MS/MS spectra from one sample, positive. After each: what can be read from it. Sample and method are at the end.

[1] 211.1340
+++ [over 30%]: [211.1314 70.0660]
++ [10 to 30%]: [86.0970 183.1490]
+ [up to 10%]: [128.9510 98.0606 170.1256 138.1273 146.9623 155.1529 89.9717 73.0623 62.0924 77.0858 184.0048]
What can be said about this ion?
Small ions: 86.0970 C5H12N+. Possible markers: 86.0970 (leucine or isoleucine immonium). Elutes at 43.4 min.

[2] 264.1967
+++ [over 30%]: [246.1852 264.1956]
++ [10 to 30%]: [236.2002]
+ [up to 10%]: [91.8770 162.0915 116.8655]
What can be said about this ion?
Likely formula C16H25NO2 ([M+H]+, ion C16H26NO2+). Elutes at 43.4 min.
Peaks:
  162.0915: C10H12NO+
  236.2002: C15H26NO+ (CO lost)
  246.1852: C16H24NO+ (H2O lost)
  264.1956: C16H26NO2+ (precursor)
Structure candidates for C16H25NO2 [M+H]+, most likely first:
  Fawcettimine, CC1CC2CC(=O)C3CCCN4CCCC23C4(O)C1, p=0.37
  Lycodoline, CC1CC2CC(=O)C3CCCN4CCCC2(O)C34C1, p=0.10
  CC1CCC2(O)N3CCCC4C(=O)CC1C42CCC3, p=0.06
  Lycofoline, CC1CC23C4=CCCN2CCCC3C(O)CC4C1O, p=0.05
  something else, p=0.42

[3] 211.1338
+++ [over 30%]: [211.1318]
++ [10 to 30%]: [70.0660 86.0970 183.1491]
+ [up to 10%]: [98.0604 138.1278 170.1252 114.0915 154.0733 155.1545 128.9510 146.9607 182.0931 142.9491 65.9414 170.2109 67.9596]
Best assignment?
Small ions: 86.0970 C5H12N+. Possible markers: 86.0970 (leucine or isoleucine immonium). Elutes at 43.4 min.

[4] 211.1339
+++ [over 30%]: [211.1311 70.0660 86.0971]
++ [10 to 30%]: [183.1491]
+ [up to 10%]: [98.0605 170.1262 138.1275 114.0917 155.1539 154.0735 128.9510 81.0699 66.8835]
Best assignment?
Small ions: 81.0699 C6H9+. Elutes at 43.4 min.

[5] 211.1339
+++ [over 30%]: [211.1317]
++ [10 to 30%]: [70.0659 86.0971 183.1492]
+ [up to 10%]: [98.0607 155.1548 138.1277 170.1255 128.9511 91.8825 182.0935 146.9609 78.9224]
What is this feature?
No confident match or formula. Elutes at 43.5 min.

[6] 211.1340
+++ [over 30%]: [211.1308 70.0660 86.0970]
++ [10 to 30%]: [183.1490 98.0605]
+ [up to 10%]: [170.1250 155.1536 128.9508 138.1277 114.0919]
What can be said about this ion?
Unknown. Elutes at 43.5 min.

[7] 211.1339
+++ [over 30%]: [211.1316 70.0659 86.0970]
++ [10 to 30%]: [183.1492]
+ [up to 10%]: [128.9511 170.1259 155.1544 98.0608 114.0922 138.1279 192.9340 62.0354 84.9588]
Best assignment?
Small ions: 86.0970 C5H12N+. Possible markers: 86.0970 (leucine or isoleucine immonium). Elutes at 43.5 min.

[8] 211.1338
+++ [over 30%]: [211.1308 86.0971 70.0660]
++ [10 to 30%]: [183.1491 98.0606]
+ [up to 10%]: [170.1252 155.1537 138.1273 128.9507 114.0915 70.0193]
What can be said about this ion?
Not annotated. Elutes at 43.5 min.

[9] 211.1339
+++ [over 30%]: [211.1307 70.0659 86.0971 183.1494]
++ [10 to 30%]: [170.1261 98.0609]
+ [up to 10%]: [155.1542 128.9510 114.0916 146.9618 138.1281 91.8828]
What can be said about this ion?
Unknown. Elutes at 43.6 min.

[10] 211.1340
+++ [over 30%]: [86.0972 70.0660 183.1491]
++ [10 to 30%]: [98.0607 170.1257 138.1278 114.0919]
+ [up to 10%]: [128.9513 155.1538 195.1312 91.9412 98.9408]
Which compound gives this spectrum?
No confident match or formula. Elutes at 43.6 min.

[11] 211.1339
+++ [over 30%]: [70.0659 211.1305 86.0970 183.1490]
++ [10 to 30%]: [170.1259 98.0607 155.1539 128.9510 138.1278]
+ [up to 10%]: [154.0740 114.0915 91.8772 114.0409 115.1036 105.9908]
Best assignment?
Unknown. Elutes at 43.6 min.

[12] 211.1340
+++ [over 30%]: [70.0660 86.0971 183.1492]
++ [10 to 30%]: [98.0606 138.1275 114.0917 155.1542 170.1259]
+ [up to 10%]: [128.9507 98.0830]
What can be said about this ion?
Unknown. Elutes at 43.7 min.

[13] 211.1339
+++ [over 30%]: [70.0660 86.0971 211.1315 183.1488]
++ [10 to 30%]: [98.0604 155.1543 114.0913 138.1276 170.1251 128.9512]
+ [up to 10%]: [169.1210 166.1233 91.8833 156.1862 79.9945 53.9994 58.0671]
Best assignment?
Small ions: 166.1233 C10H16NO+. Elutes at 43.7 min.

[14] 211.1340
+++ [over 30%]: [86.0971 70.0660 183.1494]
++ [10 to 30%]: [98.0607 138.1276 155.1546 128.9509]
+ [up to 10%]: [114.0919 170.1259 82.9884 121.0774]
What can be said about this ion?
Unknown. Elutes at 43.7 min.

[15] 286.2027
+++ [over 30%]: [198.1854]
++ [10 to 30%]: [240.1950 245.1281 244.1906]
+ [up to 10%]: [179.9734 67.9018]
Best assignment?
Tentative composition C15H28NO4+. Class: Carboxylic acids and derivatives. Elutes at 43.7 min.
Peaks:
  198.1854: C12H24NO+ (C3H4O3 lost)
  244.1906: C13H26NO3+ (C2H2O lost)

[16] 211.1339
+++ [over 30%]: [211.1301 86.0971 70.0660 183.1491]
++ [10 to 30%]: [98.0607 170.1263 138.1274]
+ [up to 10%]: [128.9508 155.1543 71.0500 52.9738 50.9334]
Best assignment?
Not annotated. Elutes at 43.8 min.

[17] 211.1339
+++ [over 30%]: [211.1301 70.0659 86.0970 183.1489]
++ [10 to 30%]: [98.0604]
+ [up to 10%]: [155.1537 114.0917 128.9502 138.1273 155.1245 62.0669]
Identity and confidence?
Unassigned. Elutes at 43.8 min.

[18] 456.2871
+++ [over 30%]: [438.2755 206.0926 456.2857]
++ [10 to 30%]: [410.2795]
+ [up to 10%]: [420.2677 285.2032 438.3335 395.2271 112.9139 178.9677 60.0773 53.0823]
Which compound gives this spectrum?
Candidate ion formulas, none certain: C26H38N3O4+ (score 0.95, explains 54%). If right, neutral C26H37N3O4, [M+H]+. Assuming C26H38N3O4+: main product ions: 438.2755 C26H36N3O3+, 410.2795 C25H36N3O2+, 206.0926 C10H12N3O2+. Losses from the precursor: H2O to 438.2755. Elutes at 43.8 min.

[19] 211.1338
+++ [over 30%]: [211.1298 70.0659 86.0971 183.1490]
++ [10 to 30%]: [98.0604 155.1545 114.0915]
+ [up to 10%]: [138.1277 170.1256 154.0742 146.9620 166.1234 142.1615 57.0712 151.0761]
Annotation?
No annotation. Elutes at 43.8 min.

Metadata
Sample origin: Streptomyces coelicolor
Mass spectrometer: Diones UltiMate 3000
Preparation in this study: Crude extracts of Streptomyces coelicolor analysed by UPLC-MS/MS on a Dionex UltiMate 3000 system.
Study: Streptomyces data August 2019
